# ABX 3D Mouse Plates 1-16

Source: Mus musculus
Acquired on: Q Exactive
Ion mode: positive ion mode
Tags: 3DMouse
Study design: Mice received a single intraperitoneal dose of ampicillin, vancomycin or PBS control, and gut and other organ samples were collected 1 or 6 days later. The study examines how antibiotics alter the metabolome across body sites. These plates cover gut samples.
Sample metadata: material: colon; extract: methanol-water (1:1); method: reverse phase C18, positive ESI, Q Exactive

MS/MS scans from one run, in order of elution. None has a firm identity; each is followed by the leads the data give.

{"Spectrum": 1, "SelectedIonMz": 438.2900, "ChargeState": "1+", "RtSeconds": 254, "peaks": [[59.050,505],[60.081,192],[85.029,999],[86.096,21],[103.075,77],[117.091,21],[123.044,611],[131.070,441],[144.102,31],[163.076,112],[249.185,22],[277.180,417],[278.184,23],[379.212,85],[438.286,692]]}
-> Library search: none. Formula: undetermined. By mass alone: 131.070 C6H11O3+, 123.044 C7H7O2+, 85.029 C4H5O2+, 60.081 C3H10N+, 59.050 C3H7O+.

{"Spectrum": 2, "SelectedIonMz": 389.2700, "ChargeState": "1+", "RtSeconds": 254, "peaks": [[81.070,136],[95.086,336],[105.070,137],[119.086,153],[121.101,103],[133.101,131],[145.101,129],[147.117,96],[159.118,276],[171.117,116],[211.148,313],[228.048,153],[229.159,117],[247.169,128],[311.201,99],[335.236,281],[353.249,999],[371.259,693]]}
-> [M+H-2H2O]+ of C24H40O6; probably CC(CCC(=O)O)C1CCC2C3C(O)C(O)C4CC(O)CCC4(C)C3CC(O)C12C or a near isomer. Class: Steroids and steroid derivatives. (p = 0.81).
Ranked candidates: 3beta,7alpha,12alpha-Trihydroxychol-5-en-24-oic Acid, CC(CCC(=O)O)C1CCC2C3C(O)C=C4CC(O)CCC4(C)C3CC(O)C12C as [M+H-H2O]+, p=0.11; CC(CCC(=O)O)C1CCC2C3C(O)C(O)C4CC(O)CCC4(C)C3CC(O)C12C as [M+H-2H2O]+, p=0.05; CC(CCC(=O)O)C1CCC2C3C(=O)C(O)C4CC(O)CCC4(C)C3CCC12C as [M+H-H2O]+, p=0.04; other, p=0.80
Annotated peaks: m/z 81.070 C6H9+; m/z 95.086 C7H11+; m/z 105.070 C8H9+; m/z 119.086 C9H11+; m/z 121.101 C9H13+; m/z 133.101 C10H13+; m/z 145.101 C11H13+; m/z 147.117 C11H15+; m/z 159.118 C12H15+; m/z 171.117 C13H15+; m/z 211.148 C16H19+; m/z 229.159 C16H21O+; m/z 247.169 C16H23O2+; m/z 311.201 C21H27O2+ (loss of C3H10O2); m/z 335.236 C24H31O+ (loss of 3 H2O); m/z 353.249 C24H33O2+ (loss of 2 H2O); m/z 371.259 C24H35O3+ (loss of H2O)

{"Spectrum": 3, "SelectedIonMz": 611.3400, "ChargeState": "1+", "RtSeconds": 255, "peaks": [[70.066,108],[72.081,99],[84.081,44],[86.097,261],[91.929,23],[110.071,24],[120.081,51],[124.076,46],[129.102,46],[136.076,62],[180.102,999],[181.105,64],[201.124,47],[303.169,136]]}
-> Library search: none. Formula: undetermined. By mass alone: 136.076 C8H10NO+, 120.081 C8H10N+, 86.097 C5H12N+, 72.081 C4H10N+, 70.066 C4H8N+.

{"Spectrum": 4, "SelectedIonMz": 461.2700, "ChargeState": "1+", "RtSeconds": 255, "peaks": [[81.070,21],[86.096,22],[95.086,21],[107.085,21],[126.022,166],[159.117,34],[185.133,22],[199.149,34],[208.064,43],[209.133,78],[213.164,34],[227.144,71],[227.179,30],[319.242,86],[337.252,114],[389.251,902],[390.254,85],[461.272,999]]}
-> Best ion formula, uncertain: C21H42NaO9+. This scan alone may not settle the call. (p = 0.68).
Ranked candidates for C21H42O9 [M+Na]+: CCCCCCOCCOCCOCCOCCOCCOCCOCCC(=O)O, p=0.24; CC(O)COC(C)COC(C)COC(C)COC(C)COC(C)COCCC(=O)O, p=0.11; other, p=0.65
Annotated peaks: m/z 209.133 C16H17+; m/z 227.144 C16H19O+; m/z 389.251 C18H38NaO7+ (loss of C3H4O2); m/z 461.272 C21H42NaO9+ (precursor)

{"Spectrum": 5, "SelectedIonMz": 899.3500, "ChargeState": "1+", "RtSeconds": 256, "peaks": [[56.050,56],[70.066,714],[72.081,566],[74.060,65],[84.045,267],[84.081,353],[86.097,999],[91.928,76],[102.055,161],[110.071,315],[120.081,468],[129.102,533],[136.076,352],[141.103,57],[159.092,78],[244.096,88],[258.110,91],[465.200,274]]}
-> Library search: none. Formula: undetermined. By mass alone: 159.092 C10H11N2+, 141.103 C7H13N2O+, 136.076 C8H10NO+, 129.102 C6H13N2O+, 120.081 C8H10N+, 110.071 C5H8N3+, 102.055 C4H8NO2+, 86.097 C5H12N+, 84.081 C5H10N+, 84.045 C4H6NO+, 74.060 C3H8NO+, 72.081 C4H10N+, 70.066 C4H8N+, 56.050 C3H6N+.

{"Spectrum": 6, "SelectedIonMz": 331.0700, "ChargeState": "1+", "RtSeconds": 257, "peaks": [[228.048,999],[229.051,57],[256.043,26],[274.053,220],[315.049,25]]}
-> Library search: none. Formula: undetermined.

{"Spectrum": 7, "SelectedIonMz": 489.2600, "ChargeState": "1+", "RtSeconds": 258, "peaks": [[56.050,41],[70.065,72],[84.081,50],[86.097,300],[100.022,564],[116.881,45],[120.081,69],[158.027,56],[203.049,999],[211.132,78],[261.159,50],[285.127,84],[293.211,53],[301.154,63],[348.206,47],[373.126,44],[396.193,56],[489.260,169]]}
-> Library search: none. Formula: undetermined. By mass alone: 120.081 C8H10N+, 86.097 C5H12N+, 84.081 C5H10N+, 70.065 C4H8N+.

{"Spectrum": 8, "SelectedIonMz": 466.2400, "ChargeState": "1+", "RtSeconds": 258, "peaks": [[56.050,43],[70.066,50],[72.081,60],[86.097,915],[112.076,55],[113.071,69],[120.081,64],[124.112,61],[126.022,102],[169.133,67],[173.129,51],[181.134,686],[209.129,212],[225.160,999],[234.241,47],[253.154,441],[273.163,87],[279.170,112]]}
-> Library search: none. Formula: undetermined. By mass alone: 124.112 C8H14N+, 120.081 C8H10N+, 113.071 C5H9N2O+, 112.076 C6H10NO+, 86.097 C5H12N+, 72.081 C4H10N+.

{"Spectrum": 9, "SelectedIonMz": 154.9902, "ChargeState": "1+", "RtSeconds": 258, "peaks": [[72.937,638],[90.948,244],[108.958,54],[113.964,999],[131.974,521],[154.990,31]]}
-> Likely inorganic or metal-containing ion. (p = 0.80)

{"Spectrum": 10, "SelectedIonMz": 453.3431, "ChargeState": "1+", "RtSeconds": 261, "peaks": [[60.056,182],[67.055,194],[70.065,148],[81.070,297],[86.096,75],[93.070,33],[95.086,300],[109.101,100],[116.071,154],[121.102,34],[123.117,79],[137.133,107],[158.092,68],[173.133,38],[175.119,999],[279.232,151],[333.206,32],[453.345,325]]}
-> Best ion formula, uncertain: C24H45N4O4+. This spectrum alone may not be enough to confirm it. (p = 0.58).
Annotated peaks: m/z 67.055 C5H7+; m/z 70.065 C4H8N+; m/z 81.070 C6H9+; m/z 86.096 C5H12N+; m/z 95.086 C7H11+; m/z 109.101 C8H13+; m/z 116.071 C5H10NO2+; m/z 123.117 C9H15+; m/z 137.133 C10H17+; m/z 158.092 C6H12N3O2+; m/z 175.119 C6H15N4O2+; m/z 279.232 C18H31O2+; m/z 453.345 C24H45N4O4+ (precursor)

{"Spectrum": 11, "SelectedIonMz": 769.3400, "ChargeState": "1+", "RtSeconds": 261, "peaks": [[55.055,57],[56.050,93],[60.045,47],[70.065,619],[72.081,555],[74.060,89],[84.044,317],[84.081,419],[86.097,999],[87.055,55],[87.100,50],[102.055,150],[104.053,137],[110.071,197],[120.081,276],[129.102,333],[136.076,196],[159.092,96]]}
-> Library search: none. Formula: undetermined. By mass alone: 159.092 C10H11N2+, 136.076 C8H10NO+, 120.081 C8H10N+, 110.071 C5H8N3+, 102.055 C4H8NO2+, 87.055 C3H7N2O+, 86.097 C5H12N+, 84.081 C5H10N+, 84.044 C4H6NO+, 74.060 C3H8NO+, 72.081 C4H10N+, 70.065 C4H8N+, 56.050 C3H6N+, 55.055 C4H7+.

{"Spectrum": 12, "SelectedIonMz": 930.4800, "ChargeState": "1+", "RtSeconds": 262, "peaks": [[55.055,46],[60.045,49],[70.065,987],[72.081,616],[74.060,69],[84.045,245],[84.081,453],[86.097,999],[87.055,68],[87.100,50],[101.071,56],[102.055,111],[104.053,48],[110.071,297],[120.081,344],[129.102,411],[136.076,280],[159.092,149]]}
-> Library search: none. Formula: undetermined. By mass alone: 159.092 C10H11N2+, 136.076 C8H10NO+, 129.102 C6H13N2O+, 120.081 C8H10N+, 110.071 C5H8N3+, 102.055 C4H8NO2+, 101.071 C4H9N2O+, 87.055 C3H7N2O+, 86.097 C5H12N+, 84.081 C5H10N+, 84.045 C4H6NO+, 74.060 C3H8NO+, 72.081 C4H10N+, 70.065 C4H8N+.

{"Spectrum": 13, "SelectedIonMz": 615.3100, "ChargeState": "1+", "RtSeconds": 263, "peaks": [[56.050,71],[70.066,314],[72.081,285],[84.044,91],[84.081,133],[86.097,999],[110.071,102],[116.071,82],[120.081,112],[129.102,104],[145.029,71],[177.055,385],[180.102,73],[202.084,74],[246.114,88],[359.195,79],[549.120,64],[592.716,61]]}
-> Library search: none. Formula: undetermined. By mass alone: 129.102 C6H13N2O+, 120.081 C8H10N+, 116.071 C5H10NO2+, 110.071 C5H8N3+, 86.097 C5H12N+, 84.081 C5H10N+, 84.044 C4H6NO+, 72.081 C4H10N+, 70.066 C4H8N+, 56.050 C3H6N+.

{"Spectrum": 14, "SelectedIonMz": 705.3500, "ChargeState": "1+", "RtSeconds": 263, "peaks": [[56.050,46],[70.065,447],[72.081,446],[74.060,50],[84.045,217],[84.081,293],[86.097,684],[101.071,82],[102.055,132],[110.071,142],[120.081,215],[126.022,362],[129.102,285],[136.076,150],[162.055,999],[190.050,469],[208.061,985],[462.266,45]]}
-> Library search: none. Formula: undetermined. By mass alone: 136.076 C8H10NO+, 129.102 C6H13N2O+, 120.081 C8H10N+, 110.071 C5H8N3+, 102.055 C4H8NO2+, 101.071 C4H9N2O+, 86.097 C5H12N+, 84.081 C5H10N+, 84.045 C4H6NO+, 74.060 C3H8NO+, 72.081 C4H10N+, 70.065 C4H8N+.

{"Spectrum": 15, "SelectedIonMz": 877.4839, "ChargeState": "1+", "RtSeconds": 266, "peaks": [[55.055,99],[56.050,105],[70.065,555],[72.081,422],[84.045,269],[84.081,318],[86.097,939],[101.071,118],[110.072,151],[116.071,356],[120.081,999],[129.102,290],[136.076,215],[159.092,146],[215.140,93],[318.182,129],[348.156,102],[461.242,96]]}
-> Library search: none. Formula: undetermined. By mass alone: 159.092 C10H11N2+, 136.076 C8H10NO+, 129.102 C6H13N2O+, 120.081 C8H10N+, 116.071 C5H10NO2+, 110.072 C5H8N3+, 101.071 C4H9N2O+, 86.097 C5H12N+, 84.081 C5H10N+, 84.045 C4H6NO+, 72.081 C4H10N+, 70.065 C4H8N+, 56.050 C3H6N+, 55.055 C4H7+.

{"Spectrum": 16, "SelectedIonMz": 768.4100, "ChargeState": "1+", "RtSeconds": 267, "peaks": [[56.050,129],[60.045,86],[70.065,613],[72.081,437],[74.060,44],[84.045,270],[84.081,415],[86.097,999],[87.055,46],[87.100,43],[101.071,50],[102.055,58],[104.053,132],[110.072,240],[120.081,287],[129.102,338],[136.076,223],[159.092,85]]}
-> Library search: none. Formula: undetermined. By mass alone: 159.092 C10H11N2+, 129.102 C6H13N2O+, 120.081 C8H10N+, 110.072 C5H8N3+, 102.055 C4H8NO2+, 86.097 C5H12N+, 84.081 C5H10N+, 84.045 C4H6NO+, 72.081 C4H10N+, 70.065 C4H8N+, 60.045 C2H6NO+, 56.050 C3H6N+.

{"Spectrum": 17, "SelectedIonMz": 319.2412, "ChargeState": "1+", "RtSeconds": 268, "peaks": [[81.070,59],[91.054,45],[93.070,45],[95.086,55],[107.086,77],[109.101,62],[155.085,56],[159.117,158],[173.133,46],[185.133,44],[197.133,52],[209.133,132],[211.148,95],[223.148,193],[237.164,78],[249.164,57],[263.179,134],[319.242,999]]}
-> Best ion formula, uncertain: C24H31+. (p = 0.77).
Annotated peaks: m/z 81.070 C6H9+; m/z 91.054 C7H7+; m/z 93.070 C7H9+; m/z 95.086 C7H11+; m/z 107.086 C8H11+; m/z 109.101 C8H13+; m/z 155.085 C12H11+; m/z 159.117 C12H15+; m/z 173.133 C13H17+; m/z 185.133 C14H17+; m/z 197.133 C15H17+; m/z 209.133 C16H17+; m/z 211.148 C16H19+; m/z 223.148 C17H19+ (loss of C7H12); m/z 237.164 C18H21+ (loss of C6H10); m/z 249.164 C19H21+ (loss of C5H10); m/z 263.179 C20H23+ (loss of C4H8); m/z 319.242 C24H31+ (precursor)

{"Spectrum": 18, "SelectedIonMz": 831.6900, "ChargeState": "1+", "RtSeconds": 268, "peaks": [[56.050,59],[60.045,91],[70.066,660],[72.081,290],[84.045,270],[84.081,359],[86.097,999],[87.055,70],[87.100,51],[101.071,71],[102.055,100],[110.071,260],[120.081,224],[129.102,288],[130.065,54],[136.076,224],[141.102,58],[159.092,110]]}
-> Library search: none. Formula: undetermined. By mass alone: 159.092 C10H11N2+, 141.102 C7H13N2O+, 136.076 C8H10NO+, 130.065 C9H8N+, 129.102 C6H13N2O+, 120.081 C8H10N+, 110.071 C5H8N3+, 102.055 C4H8NO2+, 101.071 C4H9N2O+, 87.055 C3H7N2O+, 86.097 C5H12N+, 84.081 C5H10N+, 84.045 C4H6NO+, 72.081 C4H10N+, 70.066 C4H8N+, 60.045 C2H6NO+, 56.050 C3H6N+.

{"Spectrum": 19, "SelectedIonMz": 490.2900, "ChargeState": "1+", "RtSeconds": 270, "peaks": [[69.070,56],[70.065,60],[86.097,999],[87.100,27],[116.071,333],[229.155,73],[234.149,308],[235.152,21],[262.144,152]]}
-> Best ion formula, uncertain: C26H40N3O6+. Class: Carboxylic acids and derivatives. (p = 0.86).
Annotated peaks: m/z 69.070 C5H9+; m/z 70.065 C4H8N+; m/z 86.097 C5H12N+; m/z 116.071 C5H10NO2+; m/z 229.155 C11H21N2O3+; m/z 234.149 C14H20NO2+; m/z 262.144 C15H20NO3+

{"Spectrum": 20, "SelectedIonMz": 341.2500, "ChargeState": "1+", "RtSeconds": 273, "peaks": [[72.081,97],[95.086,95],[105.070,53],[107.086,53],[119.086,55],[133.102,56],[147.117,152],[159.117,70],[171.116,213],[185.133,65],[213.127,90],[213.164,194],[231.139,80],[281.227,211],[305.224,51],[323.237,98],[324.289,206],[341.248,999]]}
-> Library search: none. Formula: undetermined. By mass alone: 133.102 C10H13+, 119.086 C9H11+, 107.086 C8H11+, 105.070 C8H9+, 95.086 C7H11+, 72.081 C4H10N+.

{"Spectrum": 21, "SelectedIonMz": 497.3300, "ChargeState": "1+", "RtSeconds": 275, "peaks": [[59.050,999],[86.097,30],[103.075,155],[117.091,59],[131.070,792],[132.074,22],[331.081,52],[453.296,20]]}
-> C24H49O10+; most likely C24H48O10 as [M+H]+. No structure assigned. (p = 0.82).
Ranked candidates for C24H48O10 [M+H]+: CC(O)COC(C)COC(C)COC(C)COC(C)COC(C)COC(C)COC(C)C(=O)O (in silico), p=0.18; CC(O)COC(C)COC(C)COC(C)C(=O)OC(C)COC(C)COC(C)COC(C)CO, p=0.05; CC(O)COC(C)COC(C)COC(C)COC(C)COC(C)COC(C)COCCC(=O)O, p=0.04; other, p=0.73
Annotated peaks: m/z 59.050 C3H7O+; m/z 103.075 C5H11O2+; m/z 117.091 C6H13O2+; m/z 131.070 C6H11O3+

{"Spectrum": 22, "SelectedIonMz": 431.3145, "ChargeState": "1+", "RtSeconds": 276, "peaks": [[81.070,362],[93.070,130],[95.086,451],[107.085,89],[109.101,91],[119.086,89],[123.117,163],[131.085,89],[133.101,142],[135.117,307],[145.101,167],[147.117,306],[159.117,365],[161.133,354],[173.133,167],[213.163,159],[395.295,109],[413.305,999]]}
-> [M+H-2H2O]+ of C27H46O6; probably CC(CCCC(CO)C(=O)O)C1CCC2C3C(O)CC4CC(O)CCC4(C)C3CC(O)C12C or a near isomer. Class: Steroids and steroid derivatives. (p = 0.86).
Ranked candidates for C27H46O6 [M+H-2H2O]+: CC(CCCC(CO)C(=O)O)C1CCC2C3C(O)CC4CC(O)CCC4(C)C3CC(O)C12C, p=0.30; CC(CCC(O)C(C)C(=O)O)C1CCC2C3C(O)CC4CC(O)CCC4(C)C3CC(O)C12C, p=0.07; CC(CC(O)CC(C)C1CCC2C3C(O)CC4CC(O)CCC4(C)C3CC(O)C12C)C(=O)O, p=0.04; other, p=0.59
Annotated peaks: m/z 81.070 C6H9+; m/z 93.070 C7H9+; m/z 95.086 C7H11+; m/z 107.085 C8H11+; m/z 109.101 C8H13+; m/z 119.086 C9H11+; m/z 123.117 C9H15+; m/z 131.085 C10H11+; m/z 133.101 C10H13+; m/z 135.117 C10H15+; m/z 145.101 C11H13+; m/z 147.117 C11H15+; m/z 159.117 C12H15+; m/z 161.133 C12H17+; m/z 173.133 C13H17+; m/z 213.163 C16H21+; m/z 395.295 C27H39O2+ (loss of 2 H2O); m/z 413.305 C27H41O3+ (loss of H2O)

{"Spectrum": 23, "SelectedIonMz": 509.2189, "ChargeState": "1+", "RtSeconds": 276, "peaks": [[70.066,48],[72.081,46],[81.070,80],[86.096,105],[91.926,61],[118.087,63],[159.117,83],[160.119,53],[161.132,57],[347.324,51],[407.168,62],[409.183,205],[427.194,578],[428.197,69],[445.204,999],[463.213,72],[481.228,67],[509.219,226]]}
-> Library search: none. Formula: undetermined. Neutral losses: CH2O2 + H2O to 445.204. By mass alone: 161.132 C12H17+, 159.117 C12H15+, 118.087 C5H12NO2+, 86.096 C5H12N+, 81.070 C6H9+.

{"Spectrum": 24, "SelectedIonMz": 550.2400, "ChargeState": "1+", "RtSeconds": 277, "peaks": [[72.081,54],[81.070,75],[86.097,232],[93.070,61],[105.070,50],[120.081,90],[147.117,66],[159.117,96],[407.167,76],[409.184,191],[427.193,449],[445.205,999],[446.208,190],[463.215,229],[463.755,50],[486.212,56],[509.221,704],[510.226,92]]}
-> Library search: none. Formula: undetermined. By mass alone: 159.117 C12H15+, 147.117 C11H15+, 120.081 C8H10N+, 105.070 C8H9+, 93.070 C7H9+, 86.097 C5H12N+, 81.070 C6H9+, 72.081 C4H10N+.

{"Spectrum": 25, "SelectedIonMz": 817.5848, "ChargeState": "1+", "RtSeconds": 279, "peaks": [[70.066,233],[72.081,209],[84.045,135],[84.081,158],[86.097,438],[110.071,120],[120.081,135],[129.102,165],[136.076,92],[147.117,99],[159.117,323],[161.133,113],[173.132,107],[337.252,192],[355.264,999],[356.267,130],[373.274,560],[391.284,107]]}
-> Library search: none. Formula: undetermined. By mass alone: 173.132 C13H17+, 161.133 C12H17+, 159.117 C12H15+, 147.117 C11H15+, 129.102 C6H13N2O+, 120.081 C8H10N+, 110.071 C5H8N3+, 86.097 C5H12N+, 84.081 C5H10N+, 84.045 C4H6NO+, 72.081 C4H10N+, 70.066 C4H8N+.
